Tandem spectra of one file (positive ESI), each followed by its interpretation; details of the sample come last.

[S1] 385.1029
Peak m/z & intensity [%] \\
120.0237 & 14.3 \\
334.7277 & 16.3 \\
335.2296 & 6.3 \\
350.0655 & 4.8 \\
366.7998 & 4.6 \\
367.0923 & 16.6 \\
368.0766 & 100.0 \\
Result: No annotation. Retention time: 29.2 min.

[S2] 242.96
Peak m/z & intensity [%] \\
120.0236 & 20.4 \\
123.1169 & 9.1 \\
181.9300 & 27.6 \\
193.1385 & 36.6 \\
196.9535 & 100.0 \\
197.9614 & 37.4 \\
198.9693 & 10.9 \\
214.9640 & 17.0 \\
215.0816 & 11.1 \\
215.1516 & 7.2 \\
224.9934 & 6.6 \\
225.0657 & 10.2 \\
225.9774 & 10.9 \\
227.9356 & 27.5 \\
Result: Probably not a sample metabolite as such: iron adduct ion, FeC7H7O6+. Estimated probability 0.52. Retention time: 27.7 min.

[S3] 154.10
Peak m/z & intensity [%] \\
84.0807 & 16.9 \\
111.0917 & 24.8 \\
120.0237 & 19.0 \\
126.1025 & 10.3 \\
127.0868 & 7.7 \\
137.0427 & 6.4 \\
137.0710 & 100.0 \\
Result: Unknown. Retention time: 28.8 min.

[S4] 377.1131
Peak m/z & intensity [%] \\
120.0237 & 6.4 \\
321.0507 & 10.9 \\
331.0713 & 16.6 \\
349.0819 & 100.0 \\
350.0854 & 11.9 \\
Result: Unknown. Retention time: 29.5 min.

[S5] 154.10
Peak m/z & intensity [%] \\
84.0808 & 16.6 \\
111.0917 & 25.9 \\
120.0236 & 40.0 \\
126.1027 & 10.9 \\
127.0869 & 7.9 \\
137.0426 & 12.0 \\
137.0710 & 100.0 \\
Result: Not annotated. Retention time: 29.8 min.

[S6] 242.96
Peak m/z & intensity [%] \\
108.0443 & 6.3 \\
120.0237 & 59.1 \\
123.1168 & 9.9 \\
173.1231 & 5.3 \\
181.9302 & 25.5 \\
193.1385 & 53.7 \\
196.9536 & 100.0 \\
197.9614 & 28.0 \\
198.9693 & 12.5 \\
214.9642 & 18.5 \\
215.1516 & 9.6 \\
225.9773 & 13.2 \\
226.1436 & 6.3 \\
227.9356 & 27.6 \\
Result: Probably not a sample metabolite as such: iron adduct ion, FeC7H7O6+. Estimated probability 0.52. Retention time: 29.8 min.

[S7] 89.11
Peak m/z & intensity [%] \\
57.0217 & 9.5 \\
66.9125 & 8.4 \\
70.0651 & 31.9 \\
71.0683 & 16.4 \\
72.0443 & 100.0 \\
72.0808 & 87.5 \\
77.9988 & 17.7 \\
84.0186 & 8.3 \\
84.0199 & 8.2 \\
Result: Unassigned. Retention time: 29.0 min.

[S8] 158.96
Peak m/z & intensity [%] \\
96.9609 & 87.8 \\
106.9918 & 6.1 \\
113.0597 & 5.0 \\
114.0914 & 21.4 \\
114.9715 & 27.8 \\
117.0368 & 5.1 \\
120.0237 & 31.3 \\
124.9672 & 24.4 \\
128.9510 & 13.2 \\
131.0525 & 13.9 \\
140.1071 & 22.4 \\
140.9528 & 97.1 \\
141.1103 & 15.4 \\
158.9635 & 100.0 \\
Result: Reads as inorganic or metal-containing ion. Estimated probability 0.80. Retention time: 28.5 min.

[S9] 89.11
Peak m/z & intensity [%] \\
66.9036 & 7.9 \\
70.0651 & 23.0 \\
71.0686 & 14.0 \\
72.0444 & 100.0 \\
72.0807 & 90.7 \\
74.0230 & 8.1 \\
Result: No confident match or formula. Retention time: 28.0 min.

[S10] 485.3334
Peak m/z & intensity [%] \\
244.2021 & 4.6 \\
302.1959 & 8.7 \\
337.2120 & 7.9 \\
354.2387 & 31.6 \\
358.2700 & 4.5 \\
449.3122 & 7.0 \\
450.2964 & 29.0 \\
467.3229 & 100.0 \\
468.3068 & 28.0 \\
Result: Unassigned. Retention time: 30.0 min.

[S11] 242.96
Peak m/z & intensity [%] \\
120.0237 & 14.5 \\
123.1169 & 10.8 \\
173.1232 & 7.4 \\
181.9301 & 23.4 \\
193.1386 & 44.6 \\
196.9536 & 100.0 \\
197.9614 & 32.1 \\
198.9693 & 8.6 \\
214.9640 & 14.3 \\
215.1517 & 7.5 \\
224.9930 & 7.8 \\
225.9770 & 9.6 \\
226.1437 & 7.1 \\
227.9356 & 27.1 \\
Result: Probably not a sample metabolite as such: iron adduct ion, FeC7H7O6+. Estimated probability 0.52. Retention time: 28.7 min.

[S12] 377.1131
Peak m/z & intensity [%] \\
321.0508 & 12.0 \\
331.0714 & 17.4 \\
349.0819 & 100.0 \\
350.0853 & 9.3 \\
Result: Not annotated. Retention time: 30.6 min.

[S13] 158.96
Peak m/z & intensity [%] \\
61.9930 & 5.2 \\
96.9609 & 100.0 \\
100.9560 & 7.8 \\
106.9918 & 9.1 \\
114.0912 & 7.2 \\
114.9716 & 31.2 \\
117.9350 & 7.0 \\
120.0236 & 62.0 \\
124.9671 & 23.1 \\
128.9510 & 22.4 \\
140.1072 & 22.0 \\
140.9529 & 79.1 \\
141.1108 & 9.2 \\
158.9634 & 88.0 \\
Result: Reads as inorganic or metal-containing ion. Estimated probability 0.80. Retention time: 29.6 min.

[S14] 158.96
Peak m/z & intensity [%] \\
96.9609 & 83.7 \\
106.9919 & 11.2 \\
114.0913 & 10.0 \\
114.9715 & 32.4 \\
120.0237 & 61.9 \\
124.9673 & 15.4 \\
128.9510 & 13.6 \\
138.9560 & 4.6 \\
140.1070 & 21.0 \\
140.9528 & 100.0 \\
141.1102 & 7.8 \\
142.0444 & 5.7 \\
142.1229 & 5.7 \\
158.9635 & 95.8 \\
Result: Reads as inorganic or metal-containing ion. Estimated probability 0.80. Retention time: 30.6 min.

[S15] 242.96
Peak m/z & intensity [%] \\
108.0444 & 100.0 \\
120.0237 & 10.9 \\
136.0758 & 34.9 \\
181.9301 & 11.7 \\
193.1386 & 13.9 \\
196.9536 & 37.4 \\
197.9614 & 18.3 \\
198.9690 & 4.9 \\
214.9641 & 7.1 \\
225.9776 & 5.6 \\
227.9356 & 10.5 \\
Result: Probably not a sample metabolite as such: iron adduct ion, FeC7H7O6+. Estimated probability 0.62. Retention time: 30.8 min.

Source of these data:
Source given for the study: environmental samples
Instrument: LTQ Orbitrap Velos Pro
Preparation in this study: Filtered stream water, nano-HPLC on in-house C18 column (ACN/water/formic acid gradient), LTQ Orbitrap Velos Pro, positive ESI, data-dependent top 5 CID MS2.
Health: hydraulic fracturing impacted
Time: day 28
Setting: Laurel stream
Material: stream water
Treatment: DBNPA biocide
Microcosm type: biotic
Data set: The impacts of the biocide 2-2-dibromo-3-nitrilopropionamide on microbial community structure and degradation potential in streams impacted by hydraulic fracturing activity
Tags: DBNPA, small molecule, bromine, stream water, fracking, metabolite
